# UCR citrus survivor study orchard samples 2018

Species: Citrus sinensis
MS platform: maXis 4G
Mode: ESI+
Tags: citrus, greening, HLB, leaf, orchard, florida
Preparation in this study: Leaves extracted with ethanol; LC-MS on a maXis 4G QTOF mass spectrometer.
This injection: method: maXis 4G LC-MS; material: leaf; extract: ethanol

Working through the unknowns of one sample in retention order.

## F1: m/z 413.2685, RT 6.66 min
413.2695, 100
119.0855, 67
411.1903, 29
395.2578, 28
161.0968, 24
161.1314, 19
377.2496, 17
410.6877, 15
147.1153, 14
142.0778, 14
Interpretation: Tentative composition C26H37O4+.

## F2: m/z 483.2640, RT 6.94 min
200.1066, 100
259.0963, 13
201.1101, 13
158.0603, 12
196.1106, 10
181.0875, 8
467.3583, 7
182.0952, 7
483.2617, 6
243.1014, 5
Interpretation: Tentative formulas, best first: C23H39N4O5S+ (score 0.17, explains 92%).

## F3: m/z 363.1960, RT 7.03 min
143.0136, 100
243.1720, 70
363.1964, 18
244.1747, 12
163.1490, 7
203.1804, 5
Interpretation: Tentative composition C19H32NaO3S+.
Peak formulas, by exact mass: 163.1490 C12H19+; 203.1804 C15H23+; 243.1720 C15H24NaO+; 363.1964 precursor
